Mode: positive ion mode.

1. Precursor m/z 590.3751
84.0811 : 16 (C5H10N+), 86.0966 : 7, 88.0758 : 17 (C4H10NO+), 89.0599 : 54 (C4H9O2+), 96.0809 : 10, 112.0758 : 6, 114.0916 : 299 (C6H12NO+), 132.1021 : 36 (C6H14NO2+), 133.0862 : 10, 158.1176 : 12 (C8H16NO2+), 176.1284 : 100 (C8H18NO3+), 202.1439 : 10, 220.1548 : 62 (C10H22NO4+), 246.1705 : 8, 264.1810 : 96 (C12H26NO5+), 308.2072 : 91 (C14H30NO6+), 352.2335 : 78 (C16H34NO7+), 396.2596 : 50 (C18H38NO8+ loss of C8H18O5), 440.2860 : 20 (C20H42NO9+ loss of C6H14O4), 484.3123 : 18 (C22H46NO10+ loss of C4H10O3), 590.3759 : 1000 (precursor)
-> Best ion formula, uncertain: C26H56NO13+. Confidence 0.53. It comes off at 3.8 min.
Ranked candidates for C26H55NO13 [M+H]+: OCCOCCOCCOCCOCCOCCNCCOCCOCCOCCOCCOCCOCCO, p=6%; NCCOCCOCCOCCOCCOCCOCCOCCOCCOCCOCCOCCOCCO, p=5%; not listed, p=89%

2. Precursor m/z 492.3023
87.0443 : 1000 (C4H7O2+), 89.0599 : 283 (C4H9O2+), 95.0493 : 54 (C6H7O+), 97.0651 : 16, 99.0446 : 15, 107.0705 : 10, 113.0599 : 199 (C6H9O2+), 117.0913 : 35, 131.0706 : 128 (C6H11O3+), 133.0862 : 177, 139.0759 : 18, 150.0551 : 12, 157.0863 : 51 (C8H13O3+), 175.0968 : 56 (C8H15O4+), 177.1125 : 44 (C8H17O4+), 201.1120 : 22, 219.1234 : 27, 245.1391 : 12, 439.2552 : 33, 474.1909 : 10
-> [M+NH4]+ of C20H42O12; a weak lead is OCCOCCOCCOCCOCCOOCCOCCOCCOCCOCCO or something close to it. Likely class: Organooxygen compounds. Confidence 0.52. It comes off at 3.8 min.
Ranked candidates for C20H42O12 [M+NH4]+: OCCOCCOCCOCCOCCOOCCOCCOCCOCCOCCO, p=20%; not listed, p=80%

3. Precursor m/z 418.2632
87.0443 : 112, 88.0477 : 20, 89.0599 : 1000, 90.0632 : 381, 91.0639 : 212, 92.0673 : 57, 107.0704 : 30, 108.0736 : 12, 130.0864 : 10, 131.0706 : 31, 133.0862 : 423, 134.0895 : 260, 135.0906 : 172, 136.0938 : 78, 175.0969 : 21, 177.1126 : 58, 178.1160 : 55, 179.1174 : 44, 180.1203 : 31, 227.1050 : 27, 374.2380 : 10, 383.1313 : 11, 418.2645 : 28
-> By mass alone: 89.0599 C4H9O2+, 87.0443 C4H7O2+. Commonly read as 89.0599 (polyethylene glycol unit), though other structures fit. No confident formula. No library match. It comes off at 3.8 min.

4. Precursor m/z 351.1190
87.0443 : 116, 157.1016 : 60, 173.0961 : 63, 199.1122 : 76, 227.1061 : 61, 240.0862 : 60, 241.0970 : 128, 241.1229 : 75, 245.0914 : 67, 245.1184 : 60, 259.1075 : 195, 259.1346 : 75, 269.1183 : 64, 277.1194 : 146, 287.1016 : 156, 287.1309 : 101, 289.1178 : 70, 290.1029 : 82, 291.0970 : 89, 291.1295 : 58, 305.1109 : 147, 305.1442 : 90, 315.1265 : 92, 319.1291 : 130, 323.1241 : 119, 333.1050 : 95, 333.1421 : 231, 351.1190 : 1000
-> Best ion formula, uncertain: C16H19N2O7+. It comes off at 3.8 min.

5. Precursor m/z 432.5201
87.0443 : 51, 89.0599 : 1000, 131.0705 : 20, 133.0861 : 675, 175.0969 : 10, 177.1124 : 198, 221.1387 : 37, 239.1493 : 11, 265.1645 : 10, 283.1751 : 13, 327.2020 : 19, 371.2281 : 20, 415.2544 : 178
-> By mass alone: 89.0599 C4H9O2+, 87.0443 C4H7O2+. Commonly read as 89.0599 (polyethylene glycol unit), though other structures fit. No confident formula. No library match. It comes off at 3.8 min.

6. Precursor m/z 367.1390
89.0599 : 554 (C4H9O2+), 109.0652 : 217 (C7H9O+), 133.0862 : 245, 173.0960 : 215 (C12H13O+ loss of C6H10O7), 187.1121 : 231 (C13H15O+ loss of C5H8O7), 199.1125 : 214 (C14H15O+ loss of C4H8O7), 201.0909 : 238 (C13H13O2+ loss of C5H10O6), 211.1128 : 207 (C15H15O+ loss of C3H8O7), 215.1070 : 365 (C14H15O2+ loss of C4H8O6), 229.1226 : 256 (C15H17O2+ loss of C3H6O6), 233.1322 : 265, 239.1078 : 220 (C16H15O2+ loss of C2H8O6), 243.1019 : 311 (C15H15O3+ loss of C3H8O5), 257.1170 : 348 (C16H17O3+ loss of C2H6O5), 261.1140 : 224, 275.1295 : 271, 285.1134 : 417 (C17H17O4+ loss of CH6O4), 285.1494 : 207, 289.1129 : 238, 303.1246 : 607, 307.1240 : 228, 317.1137 : 214, 321.1385 : 357, 331.1201 : 517, 331.1566 : 217, 335.1243 : 510, 349.1359 : 1000, 349.1744 : 245
-> Ion C18H23O8+, likely [M+H]+ of C18H22O8; structure open. Confidence 0.93. It comes off at 3.9 min.

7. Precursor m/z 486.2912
87.0443 : 122 (C4H7O2+), 88.0759 : 44 (C4H10NO+), 89.0599 : 399 (C4H9O2+), 99.0443 : 55 (C5H7O2+), 103.0391 : 150 (C4H7O3+), 111.0443 : 105 (C6H7O2+), 114.0916 : 246 (C6H12NO+), 116.0708 : 355 (C5H10NO2+), 132.1020 : 78 (C6H14NO2+), 133.0861 : 189, 155.0705 : 37, 160.0971 : 1000 (C7H14NO3+), 176.1283 : 104 (C8H18NO3+), 177.1126 : 39, 204.1234 : 965 (C9H18NO4+), 220.1547 : 174 (C10H22NO4+), 248.1497 : 605 (C11H22NO5+), 264.1812 : 110 (C12H26NO5+), 292.1760 : 475 (C13H26NO6+ loss of C8H18O5), 308.2075 : 65 (C14H30NO6+ loss of C7H14O5), 336.2022 : 414 (C15H30NO7+ loss of C6H14O4), 352.2326 : 43, 380.2286 : 322 (C17H34NO8+ loss of C4H10O3), 424.2550 : 165 (C19H38NO9+ loss of C2H6O2), 458.2969 : 152 (C20H44NO10+ loss of CO), 468.2813 : 239 (C21H42NO10+ loss of H2O), 469.2292 : 74, 486.2905 : 100 (precursor)
-> Best ion formula, uncertain: C21H44NO11+. Confidence 0.68. It comes off at 3.9 min.
Ranked candidates for C21H43NO11 [M+H]+: O=CN(CCOCCOCCOCCOCCO)CCOCCOCCOCCOCCO (in silico), p=10%; O=CN(CCOCCOCCOCCO)CCOCCOCCOCCOCCOCCO (in silico), p=3%; not listed, p=87%

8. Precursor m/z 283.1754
87.0443 : 28, 89.0599 : 1000 (C4H9O2+ loss of C8H18O5), 95.0494 : 25, 105.0702 : 25, 107.0705 : 28, 107.0857 : 25, 109.0650 : 26, 119.0857 : 28, 131.0856 : 26, 133.0861 : 473, 145.1013 : 25, 149.0966 : 26, 159.0808 : 28, 161.0962 : 26, 163.0754 : 33, 164.0708 : 56, 173.0962 : 30, 177.0913 : 50, 177.1125 : 89 (C8H17O4+ loss of C4H10O3), 191.1068 : 51, 201.0912 : 27, 205.0847 : 38, 219.0997 : 52, 237.1134 : 31, 237.9864 : 52, 247.1069 : 74, 265.1165 : 89, 283.1714 : 149
-> Tentatively Hexaethylene glycol, OCCOCCOCCOCCOCCOCCO (C12H26O7, [M+H]+). Likely class: Organooxygen compounds. Confidence 0.68. It comes off at 3.9 min.
Ranked candidates for C12H26O7 [M+H]+: Hexaethylene glycol, OCCOCCOCCOCCOCCOCCO, p=68%; not listed, p=32%

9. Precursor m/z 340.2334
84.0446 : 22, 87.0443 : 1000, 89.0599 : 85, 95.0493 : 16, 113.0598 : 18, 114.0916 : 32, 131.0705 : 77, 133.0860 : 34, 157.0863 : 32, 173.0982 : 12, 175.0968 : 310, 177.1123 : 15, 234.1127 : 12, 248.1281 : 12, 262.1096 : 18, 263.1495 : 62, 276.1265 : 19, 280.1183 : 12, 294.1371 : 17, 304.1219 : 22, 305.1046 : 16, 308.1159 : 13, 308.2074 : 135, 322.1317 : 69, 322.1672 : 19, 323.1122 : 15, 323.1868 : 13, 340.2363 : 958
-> Precursor loses CH4O to 308.2074. By mass alone: 131.0705 C6H11O3+, 89.0599 C4H9O2+, 87.0443 C4H7O2+. Ranked ion formulas (unconfirmed): C15H34NO7+ (score 0.46, explains 78%). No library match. It comes off at 3.9 min.

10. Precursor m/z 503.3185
86.0968 : 81 (C5H12N+), 87.0443 : 443 (C4H7O2+), 88.0759 : 67 (C4H10NO+), 89.0599 : 834 (C4H9O2+), 99.0441 : 58 (C5H7O2+), 101.0599 : 55 (C5H9O2+), 103.0392 : 177 (C4H7O3+), 114.0916 : 165 (C6H12NO+), 116.0708 : 869 (C5H10NO2+), 131.0705 : 70 (C6H11O3+), 133.0861 : 458, 160.0971 : 367 (C7H14NO3+), 176.1285 : 68 (C8H18NO3+), 177.1130 : 110 (C8H17O4+), 180.1027 : 44 (C10H14NO2+), 204.1235 : 664 (C9H18NO4+), 220.1548 : 170 (C10H22NO4+), 248.1496 : 724 (C11H22NO5+), 264.1810 : 115 (C12H26NO5+), 292.1761 : 602, 308.2075 : 72 (C14H30NO6+ loss of C7H17NO5), 336.2022 : 470, 380.2282 : 244, 424.2522 : 87, 440.2877 : 49, 458.2977 : 173 (C20H44NO10+ loss of CH3NO), 468.2809 : 1000 (C21H42NO10+ loss of H2O + NH3), 486.2914 : 547 (C21H44NO11+ loss of NH3)
-> Ion C21H47N2O11+, likely [M+NH4]+ of C21H43NO11; structure open. Confidence 0.79. It comes off at 3.9 min.

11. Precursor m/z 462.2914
87.0442 : 1000 (C4H7O2+), 89.0598 : 675 (C4H9O2+), 95.0492 : 29, 103.0391 : 39, 103.0754 : 58 (C5H11O2+), 107.0704 : 26, 113.0598 : 101 (C6H9O2+), 117.0911 : 20, 121.0860 : 14, 131.0704 : 253 (C6H11O3+), 133.0860 : 463, 147.1016 : 15, 157.0862 : 24, 163.0966 : 36, 175.0967 : 129 (C8H15O4+), 177.1123 : 140 (C8H17O4+), 201.1120 : 18, 207.1226 : 16, 209.1390 : 15, 219.1229 : 55 (C10H19O5+), 221.1387 : 23, 239.1493 : 17, 253.1650 : 13, 283.1755 : 37, 327.2017 : 87 (C14H31O8+ loss of C5H13NO3), 339.2016 : 30, 371.2281 : 29, 395.2282 : 27
-> [M+NH4]+ of C19H40O11; a weak lead is OCCOCCOCCOCCOCCOCCOCCOCCOCCOCO or something close to it. Confidence 0.51. It comes off at 4.0 min.

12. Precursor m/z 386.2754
87.0442 : 103 (C4H7O2+), 89.0598 : 927 (C4H9O2+), 103.0754 : 25, 107.0704 : 21, 131.0703 : 13, 133.0860 : 676, 147.1017 : 14, 151.0965 : 14, 177.1124 : 221 (C8H17O4+), 195.1228 : 49 (C8H19O5+ loss of C9H21NO3), 221.1385 : 13, 239.1493 : 42 (C10H23O6+ loss of C7H17NO2), 283.1755 : 1000 (C12H27O7+ loss of C5H13NO), 341.2175 : 19, 351.1071 : 10, 369.0443 : 12
-> Best ion formula, uncertain: C17H40NO8+. Confidence 0.57. It comes off at 4.0 min.

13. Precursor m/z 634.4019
84.0809 : 17 (C5H10N+), 86.0964 : 6, 88.0760 : 14 (C4H10NO+), 89.0599 : 56 (C4H9O2+), 96.0808 : 8, 114.0915 : 273 (C6H12NO+), 132.1021 : 47 (C6H14NO2+), 133.0861 : 9, 158.1179 : 11, 176.1283 : 39 (C8H18NO3+), 202.1439 : 11 (C10H20NO3+), 220.1547 : 106 (C10H22NO4+), 246.1708 : 7, 264.1810 : 83 (C12H26NO5+), 308.2073 : 71 (C14H30NO6+), 352.2336 : 48 (C16H34NO7+), 396.2596 : 47 (C18H38NO8+), 440.2862 : 37 (C20H42NO9+ loss of C8H18O5), 484.3126 : 30 (C22H46NO10+ loss of C6H14O4), 528.3354 : 6, 634.4018 : 1000 (precursor)
-> Best ion formula, uncertain: C28H60NO14+. Confidence 0.59. It comes off at 4.0 min.
Ranked candidates for C28H59NO14 [M+H]+: NCCOCCOCCOCCOCCOCCOCCOCCOCCOCCOCCOCCOCCOCCO, p=6%; OCCOCCOCCOCCOCCOCCOCCNCCOCCOCCOCCOCCOCCOCCO, p=6%; OCCOCCOCCOCCOCCOCCNCCOCCOCCOCCOCCOCCOCCOCCO, p=5%; not listed, p=83%

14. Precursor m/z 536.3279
86.0967 : 11, 87.0443 : 1000 (C4H7O2+), 89.0599 : 355 (C4H9O2+), 95.0493 : 60 (C6H7O+), 97.0650 : 17, 107.0705 : 11, 113.0598 : 234 (C6H9O2+), 117.0910 : 39, 131.0706 : 116 (C6H11O3+), 133.0861 : 223, 139.0754 : 21, 157.0861 : 47 (C8H13O3+), 175.0971 : 43 (C8H15O4+), 177.1124 : 46 (C8H17O4+), 184.0976 : 16, 201.1121 : 36, 219.1234 : 31, 221.1387 : 11, 483.2800 : 30, 536.3218 : 10
-> Ion C22H50NO13+, likely [M+NH4]+ of C22H46O13; structure open. Likely class: Organooxygen compounds. Confidence 0.84. It comes off at 4.0 min.

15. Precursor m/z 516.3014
83.0493 : 93 (C5H7O+), 86.0966 : 56, 87.0443 : 353 (C4H7O2+), 89.0599 : 1000 (C4H9O2+), 90.0632 : 52, 95.0494 : 60 (C6H7O+), 99.0442 : 260 (C5H7O2+), 111.0443 : 201 (C6H7O2+), 125.0600 : 87 (C7H9O2+), 129.0546 : 80 (C6H9O3+), 131.0705 : 70 (C6H11O3+), 133.0862 : 657, 134.0897 : 54, 137.0600 : 45 (C8H9O2+), 151.0966 : 45 (C6H15O4+), 155.0707 : 183 (C8H11O3+), 170.1182 : 60 (C9H16NO2+), 173.0810 : 111 (C8H13O4+), 175.0966 : 48 (C8H15O4+), 177.1123 : 150 (C8H17O4+), 195.1228 : 57 (C8H19O5+), 239.1498 : 48 (C10H23O6+), 243.1239 : 47 (C12H19O5+), 249.1184 : 60, 261.1334 : 48 (C12H21O6+), 287.1493 : 50, 305.1599 : 60, 499.2754 : 327 (C22H43O12+ loss of NH3)
-> Best ion formula, uncertain: C22H46NO12+. Confidence 0.69. It comes off at 4.0 min.
Ranked candidates for C22H42O12 [M+NH4]+: OCCOCCOCCOCCOC1COC2C(OCCOCCOCCOCCO)COC12, p=28%; O=C(CCCCC(=O)OCCOCCOCCOCCO)OCCOCCOCCOCCO, p=6%; OCCOCCOCCOCCOCCOC1COC2C(OCCOCCOCCO)COC12 (in silico), p=3%; not listed, p=63%

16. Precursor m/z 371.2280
87.0443 : 43 (C4H7O2+), 89.0599 : 1000 (C4H9O2+), 107.0705 : 24, 109.0650 : 10, 131.0704 : 12, 133.0861 : 553, 161.0962 : 11, 177.1124 : 120 (C8H17O4+ loss of C8H18O5), 189.0910 : 10, 215.1069 : 11, 243.1019 : 10, 261.1129 : 17, 283.1747 : 11, 289.1078 : 14, 307.1180 : 18, 327.2024 : 12, 335.1138 : 18, 353.1197 : 14, 371.2312 : 38 (precursor)
-> Tentatively Octaethylene glycol, OCCOCCOCCOCCOCCOCCOCCOCCO (C16H34O9, [M+H]+). Likely class: Organooxygen compounds. Confidence 0.70. It comes off at 4.0 min.
Ranked candidates for C16H34O9 [M+H]+: Octaethylene glycol, OCCOCCOCCOCCOCCOCCOCCOCCO, p=70%; not listed, p=30%

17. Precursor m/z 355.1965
87.0442 : 33, 89.0599 : 335 (C4H9O2+), 103.0391 : 17, 117.0547 : 1000 (C5H9O3+), 131.0704 : 12, 133.0860 : 173, 161.0811 : 58 (C7H13O4+ loss of C8H18O5), 177.1123 : 25
-> Tentatively COC(=O)COCCOCCOCCOCCOCCOCCO (C15H30O9, [M+H]+). Likely class: Carboxylic acids and derivatives. Confidence 0.62. It comes off at 4.0 min.
Ranked candidates for C15H30O9 [M+H]+: COC(=O)COCCOCCOCCOCCOCCOCCO, p=62%; not listed, p=38%

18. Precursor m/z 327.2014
83.0494 : 19, 87.0443 : 38, 89.0599 : 1000 (C4H9O2+), 107.0703 : 26, 109.0650 : 20, 133.0861 : 568, 161.0959 : 19, 173.0963 : 21, 175.0759 : 21, 175.1115 : 21, 177.1125 : 120 (C8H17O4+ loss of C6H14O4), 189.0913 : 26, 191.1073 : 21, 203.0701 : 19, 203.1070 : 28, 217.0866 : 23, 217.1223 : 25, 235.0957 : 18, 245.1168 : 35, 263.0900 : 22, 263.1280 : 28, 273.1135 : 20, 283.1758 : 19, 291.1243 : 38, 309.0989 : 22, 309.1388 : 30, 310.1295 : 21, 327.2025 : 109 (precursor)
-> [M+H]+ of C14H30O8; a weak lead is heptaethylene glycol, OCCOCCOCCOCCOCCOCCOCCO or something close to it. Confidence 0.70. It comes off at 4.1 min.
Ranked candidates for C14H30O8 [M+H]+: heptaethylene glycol, OCCOCCOCCOCCOCCOCCOCCO, p=14%; not listed, p=86%

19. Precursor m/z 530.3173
87.0442 : 104 (C4H7O2+), 88.0759 : 43 (C4H10NO+), 89.0599 : 383 (C4H9O2+), 99.0442 : 53 (C5H7O2+), 103.0391 : 145 (C4H7O3+), 111.0442 : 48 (C6H7O2+), 114.0915 : 330 (C6H12NO+), 116.0708 : 237 (C5H10NO2+), 132.1021 : 36, 133.0861 : 159, 155.0706 : 39, 160.0971 : 264 (C7H14NO3+), 176.1283 : 72 (C8H18NO3+), 204.1234 : 568 (C9H18NO4+), 220.1548 : 245 (C10H22NO4+), 248.1497 : 783 (C11H22NO5+), 264.1809 : 237 (C12H26NO5+), 292.1759 : 1000 (C13H26NO6+), 308.2072 : 135 (C14H30NO6+), 336.2022 : 861 (C15H30NO7+ loss of C8H18O5), 352.2333 : 52 (C16H34NO7+ loss of C7H14O5), 380.2285 : 469 (C17H34NO8+ loss of C6H14O4), 424.2547 : 163 (C19H38NO9+ loss of C4H10O3), 468.2807 : 45 (C21H42NO10+ loss of C2H6O2), 502.3232 : 169 (C22H48NO11+ loss of CO), 512.3073 : 167 (C23H46NO11+ loss of H2O), 513.2556 : 42, 530.3203 : 122 (precursor)
-> Best ion formula, uncertain: C23H48NO12+. Confidence 0.64. It comes off at 4.1 min.

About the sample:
Source given for the study: environmental samples
Mass spectrometer: Q Exactive
Study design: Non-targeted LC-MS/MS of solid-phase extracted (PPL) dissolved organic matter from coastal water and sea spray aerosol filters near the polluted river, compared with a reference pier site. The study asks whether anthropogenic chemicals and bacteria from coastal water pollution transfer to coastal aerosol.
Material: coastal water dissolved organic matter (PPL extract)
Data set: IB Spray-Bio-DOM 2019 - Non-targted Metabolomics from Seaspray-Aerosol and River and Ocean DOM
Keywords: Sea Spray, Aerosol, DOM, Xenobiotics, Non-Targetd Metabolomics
